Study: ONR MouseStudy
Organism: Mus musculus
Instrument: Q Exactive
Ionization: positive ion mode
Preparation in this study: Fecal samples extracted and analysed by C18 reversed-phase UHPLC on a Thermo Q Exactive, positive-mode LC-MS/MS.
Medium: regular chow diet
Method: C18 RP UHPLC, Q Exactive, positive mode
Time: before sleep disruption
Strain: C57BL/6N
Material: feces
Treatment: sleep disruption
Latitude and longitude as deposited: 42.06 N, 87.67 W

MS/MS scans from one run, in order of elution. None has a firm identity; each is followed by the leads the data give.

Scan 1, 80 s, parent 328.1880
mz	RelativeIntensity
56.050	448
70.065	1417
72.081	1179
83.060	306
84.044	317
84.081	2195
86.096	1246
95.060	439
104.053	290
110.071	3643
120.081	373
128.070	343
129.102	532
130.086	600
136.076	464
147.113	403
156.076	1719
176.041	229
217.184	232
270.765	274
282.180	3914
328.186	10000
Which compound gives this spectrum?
Ion C15H26N3O5+, likely [M+H]+ of C15H25N3O5; structure open.
Assigned peaks: 328.186 C15H26N3O5+ precursor; 282.180 C14H24N3O3+ (loss of CH2O2); 156.076 C6H10N3O2+ (loss of C9H16O3); 147.113 C6H15N2O2+ (loss of C9H11NO3); 136.076 C8H10NO+ (loss of C7H16N2O4); 130.086 C6H12NO2+ (loss of C9H14N2O3); 129.102 C6H13N2O+ (loss of C9H13NO4); 128.070 C6H10NO2+; 120.081 C8H10N+; 110.071 C5H8N3+; 95.060 C5H7N2+; 86.096 C5H12N+; 84.081 C5H10N+; 84.044 C4H6NO+; 83.060 C4H7N2+; 72.081 C4H10N+; 70.065 C4H8N+; 56.050 C3H6N+
Candidates for C15H25N3O5 [M+H]+, with the chance of each: O=C(CCCCCCC(O)CO)NC(Cc1cnc[nH]1)C(=O)O (in silico), p=11%; other, p=89%

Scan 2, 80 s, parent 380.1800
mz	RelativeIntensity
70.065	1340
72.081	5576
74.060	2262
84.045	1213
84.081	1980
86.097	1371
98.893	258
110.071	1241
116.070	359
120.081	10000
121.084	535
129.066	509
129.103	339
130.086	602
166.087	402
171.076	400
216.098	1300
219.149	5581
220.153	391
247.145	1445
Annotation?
[M+H]+ of C18H25N3O6; a weak lead is Val-Phe-Asp, CC(C)C(N)C(=O)NC(Cc1ccccc1)C(=O)NC(CC(=O)O)C(=O)O or something close to it.
Assigned peaks: 247.145 C14H19N2O2+ (loss of C4H7NO4); 219.149 C13H19N2O+ (loss of C5H7NO5); 216.098 C8H14N3O4+ (loss of C10H12O2); 171.076 C7H11N2O3+; 166.087 C9H12NO2+; 130.086 C6H12NO2+; 129.066 C5H9N2O2+; 120.081 C8H10N+; 110.071 C5H8N3+; 86.097 C5H12N+; 84.081 C5H10N+; 84.045 C4H6NO+; 74.060 C3H8NO+; 72.081 C4H10N+; 70.065 C4H8N+
Candidates for C18H25N3O6 [M+H]+, with the chance of each: Val-Phe-Asp, CC(C)C(N)C(=O)NC(Cc1ccccc1)C(=O)NC(CC(=O)O)C(=O)O, p=61%; other, p=39%

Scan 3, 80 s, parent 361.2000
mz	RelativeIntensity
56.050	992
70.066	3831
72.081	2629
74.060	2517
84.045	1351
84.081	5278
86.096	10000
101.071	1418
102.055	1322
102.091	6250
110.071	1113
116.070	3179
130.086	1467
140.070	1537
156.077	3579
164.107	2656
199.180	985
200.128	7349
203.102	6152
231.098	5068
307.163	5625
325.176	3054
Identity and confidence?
Ion formula probably C17H25N6O3+. The call may need more than this one scan.
Assigned peaks: 325.176 C17H21N6O+ (loss of 2 H2O); 307.163 C14H21N5O3+•; 231.098 C10H11N6O+ (loss of C7H14O2); 200.128 C10H18NO3+ (loss of C7H7N5); 164.107 C10H14NO+ (loss of C7H11N5O2); 156.077 C6H10N3O2+; 140.070 C7H10NO2+; 130.086 C6H12NO2+; 116.070 C5H10NO2+; 110.071 C5H8N3+; 102.091 C5H12NO+; 102.055 C4H8NO2+; 101.071 C4H9N2O+; 86.096 C5H12N+; 84.081 C5H10N+; 84.045 C4H6NO+; 74.060 C3H8NO+; 72.081 C4H10N+; 70.066 C4H8N+; 56.050 C3H6N+
Candidates for C17H24N6O3 [M+H]+, with the chance of each: tryptophylarginine, NC(N)=NCCCC(NC(=O)C(N)Cc1c[nH]c2ccccc12)C(=O)O, p=35%; N=C(N)NCCCC(N)C(=O)NC(Cc1c[nH]c2ccccc12)C(=O)O, p=6%; other, p=59%

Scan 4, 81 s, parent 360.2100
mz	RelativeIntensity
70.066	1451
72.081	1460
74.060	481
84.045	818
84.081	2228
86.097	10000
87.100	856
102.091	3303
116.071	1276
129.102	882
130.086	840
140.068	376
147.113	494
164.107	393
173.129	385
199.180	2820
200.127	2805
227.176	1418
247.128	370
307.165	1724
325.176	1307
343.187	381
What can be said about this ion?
[M+H]+ of C16H29N3O6; a weak lead is Leu-Ile-Asp, CCC(C)C(NC(=O)C(N)CC(C)C)C(=O)NC(CC(=O)O)C(=O)O or something close to it.
Assigned peaks: 325.176 C16H25N2O5+ (loss of H2O + NH3); 307.165 C16H23N2O4+ (loss of 2 H2O + NH3); 227.176 C12H23N2O2+ (loss of C4H7NO4); 200.127 C10H18NO3+ (loss of C6H12N2O3); 199.180 C11H23N2O+ (loss of C5H7NO5); 147.113 C6H15N2O2+; 130.086 C6H12NO2+; 129.102 C6H13N2O+; 116.071 C5H10NO2+; 102.091 C5H12NO+; 86.097 C5H12N+; 84.081 C5H10N+; 84.045 C4H6NO+; 74.060 C3H8NO+; 72.081 C4H10N+; 70.066 C4H8N+

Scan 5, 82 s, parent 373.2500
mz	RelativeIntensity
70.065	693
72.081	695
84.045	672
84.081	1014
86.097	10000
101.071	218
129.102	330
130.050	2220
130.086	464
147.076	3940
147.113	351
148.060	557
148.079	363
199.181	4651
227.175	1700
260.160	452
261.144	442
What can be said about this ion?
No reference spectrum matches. Formula: undetermined. Small ions: 130.050 C5H8NO3+, 86.097 C5H12N+, 84.081 C5H10N+, 84.045 C4H6NO+, 72.081 C4H10N+, 70.065 C4H8N+. Often a marker: 86.097 (leucine or isoleucine immonium); isomers are possible.

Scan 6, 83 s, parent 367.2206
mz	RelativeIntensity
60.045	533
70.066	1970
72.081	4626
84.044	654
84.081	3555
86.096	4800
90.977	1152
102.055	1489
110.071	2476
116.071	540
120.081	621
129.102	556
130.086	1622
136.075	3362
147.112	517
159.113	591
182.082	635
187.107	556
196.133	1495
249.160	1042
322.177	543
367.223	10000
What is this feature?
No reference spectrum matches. Ranked ion formulas (unconfirmed): C19H31N2O5+ (score 0.08, explains 89%). Small ions: 147.112 C6H15N2O2+, 120.081 C8H10N+, 116.071 C5H10NO2+, 102.055 C4H8NO2+, 86.096 C5H12N+, 84.081 C5H10N+, 84.044 C4H6NO+, 72.081 C4H10N+, 70.066 C4H8N+, 60.045 C2H6NO+. Often a marker: 86.096 (leucine or isoleucine immonium), 84.081 (lysine or pipecolate immonium), 70.066 (proline immonium); isomers are possible.

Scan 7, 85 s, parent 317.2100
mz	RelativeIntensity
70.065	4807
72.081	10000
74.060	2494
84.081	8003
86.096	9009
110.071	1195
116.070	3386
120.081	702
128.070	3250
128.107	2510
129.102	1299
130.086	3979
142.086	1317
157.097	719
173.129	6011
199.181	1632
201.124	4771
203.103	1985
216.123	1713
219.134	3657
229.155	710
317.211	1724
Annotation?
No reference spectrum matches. Formula: undetermined. Small ions: 116.070 C5H10NO2+, 86.096 C5H12N+, 84.081 C5H10N+, 74.060 C3H8NO+, 72.081 C4H10N+, 70.065 C4H8N+. Often a marker: 86.096 (leucine or isoleucine immonium), 84.081 (lysine or pipecolate immonium), 70.065 (proline immonium); isomers are possible.

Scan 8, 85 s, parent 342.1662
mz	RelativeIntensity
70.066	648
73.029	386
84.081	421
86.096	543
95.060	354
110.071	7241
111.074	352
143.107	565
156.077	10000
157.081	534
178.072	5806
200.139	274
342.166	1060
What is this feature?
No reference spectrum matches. Ranked ion formulas (unconfirmed): C15H24N3O6+ (score 0.86, explains 90%). Top candidate: [M+H]+ of C15H23N3O6. Assuming C15H24N3O6+: assigned ions: 178.072 C6H12NO5+, 156.077 C6H10N3O2+, 143.107 C8H15O2+, 110.071 C5H8N3+, 86.096 C5H12N+, 84.081 C5H10N+, 70.066 C4H8N+.

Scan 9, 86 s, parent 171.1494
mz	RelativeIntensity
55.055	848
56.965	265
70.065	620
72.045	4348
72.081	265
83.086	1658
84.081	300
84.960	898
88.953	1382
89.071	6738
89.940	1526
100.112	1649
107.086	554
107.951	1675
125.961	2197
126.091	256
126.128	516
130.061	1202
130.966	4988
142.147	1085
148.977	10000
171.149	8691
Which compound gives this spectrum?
Ion formula probably C9H19N2O+.

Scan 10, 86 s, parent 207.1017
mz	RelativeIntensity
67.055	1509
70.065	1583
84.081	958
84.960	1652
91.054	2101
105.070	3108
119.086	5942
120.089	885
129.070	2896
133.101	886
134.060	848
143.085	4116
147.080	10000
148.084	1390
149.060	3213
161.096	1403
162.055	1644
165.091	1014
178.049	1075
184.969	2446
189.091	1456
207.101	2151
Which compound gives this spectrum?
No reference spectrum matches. Formula: undetermined. Precursor loses H2O to 189.091, CH2O2 to 161.096, C2H4O2 to 147.080, CH2O2 + H2O to 143.085. Small ions: 143.085 C11H11+, 129.070 C10H9+, 119.086 C9H11+, 105.070 C8H9+, 91.054 C7H7+, 84.081 C5H10N+, 70.065 C4H8N+, 67.055 C5H7+. Often a marker: 91.054 (benzyl or tropylium), 70.065 (proline immonium); isomers are possible.

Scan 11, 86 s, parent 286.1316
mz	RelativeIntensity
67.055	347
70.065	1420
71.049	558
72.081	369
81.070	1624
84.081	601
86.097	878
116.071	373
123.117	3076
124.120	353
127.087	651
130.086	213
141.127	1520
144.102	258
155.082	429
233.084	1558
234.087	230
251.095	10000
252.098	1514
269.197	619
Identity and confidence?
Ion formula probably C10H24NO6S+.
Assigned peaks: 251.095 C10H19O5S+ (loss of H2O + NH3); 233.084 C10H17O4S+ (loss of 2 H2O + NH3); 141.127 C9H17O+ (loss of CH7NO5S); 123.117 C9H15+ (loss of CH9NO6S); 81.070 C6H9+; 71.049 C4H7O+

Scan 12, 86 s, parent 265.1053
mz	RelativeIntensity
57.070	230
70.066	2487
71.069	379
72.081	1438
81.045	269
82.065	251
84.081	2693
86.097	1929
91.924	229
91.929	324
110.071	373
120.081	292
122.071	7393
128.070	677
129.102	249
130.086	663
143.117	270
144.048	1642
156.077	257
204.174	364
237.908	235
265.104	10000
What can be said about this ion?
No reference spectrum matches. Ranked ion formulas (unconfirmed): C8H18N4O4P+ (score 0.08, explains 80%). Small ions: 86.097 C5H12N+, 84.081 C5H10N+, 72.081 C4H10N+, 70.066 C4H8N+. Often a marker: 86.097 (leucine or isoleucine immonium), 84.081 (lysine or pipecolate immonium), 70.066 (proline immonium); isomers are possible.

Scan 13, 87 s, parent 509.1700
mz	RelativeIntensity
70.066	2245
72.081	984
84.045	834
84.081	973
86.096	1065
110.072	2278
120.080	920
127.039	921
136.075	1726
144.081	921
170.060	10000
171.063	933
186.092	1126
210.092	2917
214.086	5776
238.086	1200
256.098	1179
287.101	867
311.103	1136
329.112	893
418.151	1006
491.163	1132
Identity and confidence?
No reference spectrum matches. Ranked ion formulas (unconfirmed): C30H25N2O6+ (score 0.26, explains 96%); C22H29N4O8S+ (score 0.12, explains 100%). Small ions: 144.081 C10H10N+, 120.080 C8H10N+, 86.096 C5H12N+, 84.081 C5H10N+, 84.045 C4H6NO+, 72.081 C4H10N+, 70.066 C4H8N+. Often a marker: 70.066 (proline immonium); isomers are possible.

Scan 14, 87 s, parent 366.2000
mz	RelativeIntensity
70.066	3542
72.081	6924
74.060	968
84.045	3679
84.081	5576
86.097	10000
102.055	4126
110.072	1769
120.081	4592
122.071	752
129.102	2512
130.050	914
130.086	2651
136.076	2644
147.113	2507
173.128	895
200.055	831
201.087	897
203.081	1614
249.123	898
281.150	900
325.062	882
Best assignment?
Ion formula probably C18H28N3O5+.
Assigned peaks: 281.150 C14H21N2O4+ (loss of C4H7NO); 249.123 C13H17N2O3+ (loss of C5H11NO2); 203.081 C11H11N2O2+ (loss of C7H17NO3); 201.087 C8H13N2O4+ (loss of C10H15NO); 200.055 C8H10NO5+ (loss of C10H18N2); 173.128 C8H17N2O2+ (loss of C10H11NO3); 147.113 C6H15N2O2+; 136.076 C8H10NO+; 130.086 C6H12NO2+; 130.050 C5H8NO3+; 129.102 C6H13N2O+; 122.071 C6H8N3+; 120.081 C8H10N+; 110.072 C5H8N3+; 102.055 C4H8NO2+; 86.097 C5H12N+; 84.081 C5H10N+; 84.045 C4H6NO+; 74.060 C3H8NO+; 72.081 C4H10N+; 70.066 C4H8N+

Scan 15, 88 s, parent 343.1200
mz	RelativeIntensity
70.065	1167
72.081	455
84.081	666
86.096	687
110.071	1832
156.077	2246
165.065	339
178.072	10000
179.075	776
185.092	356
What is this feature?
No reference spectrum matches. Formula: undetermined. Small ions: 86.096 C5H12N+, 84.081 C5H10N+, 70.065 C4H8N+.

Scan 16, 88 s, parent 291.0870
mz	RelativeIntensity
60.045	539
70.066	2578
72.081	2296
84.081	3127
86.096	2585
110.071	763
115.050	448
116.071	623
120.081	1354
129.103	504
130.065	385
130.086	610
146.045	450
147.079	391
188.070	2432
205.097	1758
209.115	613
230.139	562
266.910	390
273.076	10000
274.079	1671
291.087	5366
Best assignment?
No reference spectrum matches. Formula: undetermined. Precursor loses H2O to 273.076. Small ions: 120.081 C8H10N+, 116.071 C5H10NO2+, 86.096 C5H12N+, 84.081 C5H10N+, 72.081 C4H10N+, 70.066 C4H8N+, 60.045 C2H6NO+. Often a marker: 86.096 (leucine or isoleucine immonium), 84.081 (lysine or pipecolate immonium), 70.066 (proline immonium); isomers are possible.

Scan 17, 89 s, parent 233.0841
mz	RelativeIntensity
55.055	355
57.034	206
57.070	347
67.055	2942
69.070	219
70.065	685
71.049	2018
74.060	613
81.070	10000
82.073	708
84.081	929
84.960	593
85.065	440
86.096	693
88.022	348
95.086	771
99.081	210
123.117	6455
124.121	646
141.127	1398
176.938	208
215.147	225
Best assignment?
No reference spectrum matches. Ranked ion formulas (unconfirmed): C10H17O4S+ (score 0.40, explains 67%). Small ions: 123.117 C9H15+, 95.086 C7H11+, 81.070 C6H9+, 67.055 C5H7+.

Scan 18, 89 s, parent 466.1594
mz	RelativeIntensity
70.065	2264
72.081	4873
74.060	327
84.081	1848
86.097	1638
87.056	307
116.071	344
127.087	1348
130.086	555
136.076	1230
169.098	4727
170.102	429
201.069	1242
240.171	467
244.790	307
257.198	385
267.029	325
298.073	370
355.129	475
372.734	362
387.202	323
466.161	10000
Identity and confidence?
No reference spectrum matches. Ranked ion formulas (unconfirmed): C24H24N3O7+ (score 0.09, explains 85%). Small ions: 116.071 C5H10NO2+, 87.056 C3H7N2O+, 86.097 C5H12N+, 84.081 C5H10N+, 74.060 C3H8NO+, 72.081 C4H10N+, 70.065 C4H8N+. Often a marker: 86.097 (leucine or isoleucine immonium), 84.081 (lysine or pipecolate immonium), 70.065 (proline immonium); isomers are possible.

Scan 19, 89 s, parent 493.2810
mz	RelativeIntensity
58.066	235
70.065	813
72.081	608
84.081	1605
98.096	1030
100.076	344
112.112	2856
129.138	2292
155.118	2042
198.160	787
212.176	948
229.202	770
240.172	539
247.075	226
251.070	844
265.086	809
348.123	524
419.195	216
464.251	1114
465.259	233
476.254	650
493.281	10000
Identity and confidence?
[M+H]+ of C28H36N4O4; a weak lead is O=C1CC2NCCCNCCCCN(CCCN1)C(=O)C1c3c(cccc32)OC1c1ccc(O)cc1 or something close to it.
Assigned peaks: 493.281 C28H37N4O4+ precursor; 476.254 C28H34N3O4+ (loss of NH3); 464.251 C27H34N3O4+ (loss of CH3N); 419.195 C25H27N2O4+ (loss of C3H10N2); 348.123 C21H18NO4+ (loss of C7H19N3); 265.086 C17H13O3+; 251.070 C16H11O3+; 247.075 C17H11O2+; 240.172 C12H22N3O2+; 229.202 C11H25N4O+; 212.176 C11H22N3O+; 198.160 C10H20N3O+; 155.118 C8H15N2O+; 129.138 C7H17N2+; 112.112 C7H14N+; 100.076 C5H10NO+; 98.096 C6H12N+; 84.081 C5H10N+; 72.081 C4H10N+; 70.065 C4H8N+; 58.066 C3H8N+
Candidates for C28H36N4O4 [M+H]+, with the chance of each: O=C1C2c3cc(ccc3OC2c2ccc(O)cc2)C2CC(O)=NCCCN1CCCCNCCCN2, p=30%; O=C1CC2NCCCNCCCCN(CCCN1)C(=O)C1c3c(cccc32)OC1c1ccc(O)cc1, p=18%; O=C1CC2NCCCNCCCCN(CCCN1)C(=O)C=Cc1ccc(O)c(c1)Oc1ccc2cc1, p=8%; other, p=44%

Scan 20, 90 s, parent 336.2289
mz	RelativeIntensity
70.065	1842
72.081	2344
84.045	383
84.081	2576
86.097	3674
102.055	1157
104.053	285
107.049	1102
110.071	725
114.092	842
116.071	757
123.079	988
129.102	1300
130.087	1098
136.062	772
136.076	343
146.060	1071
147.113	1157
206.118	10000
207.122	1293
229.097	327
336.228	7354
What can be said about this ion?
Ion C18H30N3O3+, likely [M+H]+ of C18H29N3O3; structure open.
Assigned peaks: 336.228 C18H30N3O3+ precursor; 206.118 C12H16NO2+ (loss of C6H14N2O); 147.113 C6H15N2O2+ (loss of C12H15NO); 146.060 C9H8NO+ (loss of C9H22N2O2); 130.087 C6H12NO2+; 129.102 C6H13N2O+; 116.071 C5H10NO2+; 114.092 C6H12NO+; 110.071 C5H8N3+; 107.049 C7H7O+; 102.055 C4H8NO2+; 86.097 C5H12N+; 84.081 C5H10N+; 72.081 C4H10N+; 70.065 C4H8N+
Candidates for C18H29N3O3 [M+H]+, with the chance of each: CC(=O)NCCCCNCCCNC(=O)CCc1ccc(O)cc1 (in silico), p=15%; CC(=O)NCCCNCCCCNC(=O)CCc1ccc(O)cc1 (in silico), p=3%; other, p=82%

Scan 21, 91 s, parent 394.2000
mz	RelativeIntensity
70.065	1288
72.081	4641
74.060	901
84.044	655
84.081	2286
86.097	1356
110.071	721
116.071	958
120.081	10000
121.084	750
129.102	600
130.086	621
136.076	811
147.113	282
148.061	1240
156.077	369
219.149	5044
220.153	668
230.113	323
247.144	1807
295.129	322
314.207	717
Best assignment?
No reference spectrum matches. Ranked ion formulas (unconfirmed): C16H32N3O6S+ (score 0.11, explains 97%). Small ions: 120.081 C8H10N+, 116.071 C5H10NO2+, 86.097 C5H12N+, 84.081 C5H10N+, 84.044 C4H6NO+, 74.060 C3H8NO+, 72.081 C4H10N+, 70.065 C4H8N+. Often a marker: 120.081 (phenylalanine immonium), 84.081 (lysine or pipecolate immonium); isomers are possible.

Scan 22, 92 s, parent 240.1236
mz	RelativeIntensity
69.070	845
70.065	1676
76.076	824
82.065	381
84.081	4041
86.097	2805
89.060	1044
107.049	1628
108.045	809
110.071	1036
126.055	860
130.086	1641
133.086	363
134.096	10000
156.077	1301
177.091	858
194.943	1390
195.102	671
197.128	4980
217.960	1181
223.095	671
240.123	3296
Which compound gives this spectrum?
Ion C12H18NO4+, likely [M+H]+ of C12H17NO4; structure open. A better scan would help confirm this.
Assigned peaks: 240.123 C12H18NO4+ precursor; 223.095 C12H15O4+ (loss of NH3); 195.102 C11H15O3+ (loss of CH3NO); 177.091 C11H13O2+ (loss of CH5NO2); 134.096 C9H12N+ (loss of C3H6O4); 130.086 C6H12NO2+ (loss of C6H6O2); 126.055 C6H8NO2+ (loss of C6H10O2); 108.045 C6H6NO+ (loss of C6H12O3); 107.049 C7H7O+ (loss of C5H11NO3); 89.060 C4H9O2+ (loss of C8H9NO2); 86.097 C5H12N+ (loss of C7H6O4); 84.081 C5H10N+ (loss of C7H8O4); 76.076 C3H10NO+ (loss of C9H8O3); 70.065 C4H8N+ (loss of C8H10O4); 69.070 C5H9+ (loss of C7H9NO4)
